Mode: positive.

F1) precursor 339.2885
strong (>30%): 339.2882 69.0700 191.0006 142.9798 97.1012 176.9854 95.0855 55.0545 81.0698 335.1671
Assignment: Fragments with one fitting formula: 97.1012 C7H13+, 95.0855 C7H11+, 81.0698 C6H9+, 69.0700 C5H9+, 55.0545 C4H7+. The spectrum may be mixed. It comes off at 593 s. Collision energy 40.

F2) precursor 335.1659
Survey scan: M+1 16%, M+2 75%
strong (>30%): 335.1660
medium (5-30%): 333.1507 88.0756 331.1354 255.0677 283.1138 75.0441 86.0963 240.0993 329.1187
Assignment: Fragments with one fitting formula: 88.0756 C4H10NO+, 86.0963 C5H12N+, 75.0441 C3H7O2+. It comes off at 594 s. Collision energy 40.

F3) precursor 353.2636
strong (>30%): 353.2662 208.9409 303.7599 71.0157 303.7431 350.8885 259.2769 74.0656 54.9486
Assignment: Ion formula probably C19H38NaO4+. This ion alone may not settle the call. The spectrum may be mixed. It comes off at 593 s. Collision energy 40.

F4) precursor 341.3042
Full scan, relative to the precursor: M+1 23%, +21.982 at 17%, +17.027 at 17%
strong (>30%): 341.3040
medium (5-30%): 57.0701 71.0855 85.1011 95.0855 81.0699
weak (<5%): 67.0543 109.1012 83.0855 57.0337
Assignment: Likely the lipid MG 18:0 (C21H42O4, [M+H-H2O]+). Confidence 0.81. It comes off at 593 s. Collision energy 40.
Annotated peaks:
m/z 341.3040 precursor
m/z 109.1012 C8H13+
m/z 95.0855 C7H11+
m/z 85.1011 C6H13+
m/z 83.0855 C6H11+
m/z 81.0699 C6H9+
m/z 71.0855 C5H11+
m/z 67.0543 C5H7+
m/z 57.0701 C4H9+
m/z 57.0337 C3H5O+

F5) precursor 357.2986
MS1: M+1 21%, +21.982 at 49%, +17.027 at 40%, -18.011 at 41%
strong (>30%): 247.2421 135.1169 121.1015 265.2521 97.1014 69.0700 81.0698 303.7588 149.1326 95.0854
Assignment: Likely formula C21H40O4 ([M+H]+, ion C21H41O4+). Confidence 0.95. It comes off at 592 s. Collision energy 40.
Annotated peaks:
m/z 265.2521 C18H33O+ loss of C3H8O3
m/z 247.2421 C18H31+ loss of C3H10O4
m/z 149.1326 C11H17+
m/z 135.1169 C10H15+
m/z 121.1015 C9H13+
m/z 97.1014 C7H13+
m/z 95.0854 C7H11+
m/z 81.0698 C6H9+
m/z 69.0700 C5H9+

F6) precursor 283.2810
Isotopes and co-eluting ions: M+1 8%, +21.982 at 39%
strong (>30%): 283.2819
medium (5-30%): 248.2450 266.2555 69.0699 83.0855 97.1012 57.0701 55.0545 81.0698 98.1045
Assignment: Mass differences fit NH3 to 266.2555, H2O + NH3 to 248.2450. Fragments with one fitting formula: 83.0855 C6H11+, 81.0698 C6H9+, 69.0699 C5H9+, 57.0701 C4H9+, 55.0545 C4H7+. It comes off at 591 s. Collision energy 40.

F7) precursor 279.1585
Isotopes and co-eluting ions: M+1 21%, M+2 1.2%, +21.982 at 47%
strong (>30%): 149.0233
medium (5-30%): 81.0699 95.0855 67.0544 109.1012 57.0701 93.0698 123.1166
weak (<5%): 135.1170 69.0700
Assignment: Likely formula C16H22O4 ([M+H]+, ion C16H23O4+). Likely class: Benzene and substituted derivatives. Confidence 0.96. It comes off at 593 s. Collision energy 40.
Chance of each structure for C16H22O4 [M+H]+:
0.30 Dibutyl phthalate, CCCCOC(=O)c1ccccc1C(=O)OCCCC
0.08 Diisobutyl phthalate, CC(C)COC(=O)c1ccccc1C(=O)OCC(C)C
0.62 other
Annotated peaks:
m/z 149.0233 C8H5O3+ loss of C8H18O
m/z 135.1170 C10H15+ loss of C6H8O4
m/z 123.1166 C9H15+ loss of C7H8O4
m/z 109.1012 C8H13+ loss of C8H10O4
m/z 95.0855 C7H11+ loss of C9H12O4
m/z 93.0698 C7H9+ loss of C9H14O4
m/z 81.0699 C6H9+ loss of C10H14O4
m/z 67.0544 C5H7+
m/z 57.0701 C4H9+

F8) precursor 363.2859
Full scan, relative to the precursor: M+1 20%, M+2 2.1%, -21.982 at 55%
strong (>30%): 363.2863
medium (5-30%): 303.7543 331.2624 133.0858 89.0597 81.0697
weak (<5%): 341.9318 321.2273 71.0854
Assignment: The ion is C21H40NaO3+. This ion alone may not settle the call. Confidence 0.98. It comes off at 592 s. Collision energy 40.
Annotated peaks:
m/z 363.2863 precursor
m/z 331.2624 C20H36NaO2+ loss of CH4O
m/z 81.0697 C6H9+
m/z 71.0854 C5H11+

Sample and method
Organism: Homo sapiens
Mass spectrometer: Thermo Q Exactive HF-X Orbitrap
Material: monocytes (cultured cells)
Treatment: beta-glucan
Method: reversed phase C18, positive mode
Sample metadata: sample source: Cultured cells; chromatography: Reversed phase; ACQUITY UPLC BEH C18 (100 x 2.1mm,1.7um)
Data set: Lactate activates trained immunity by fueling the tricarboxylic acid cycle and regulating histone lactylation
Repository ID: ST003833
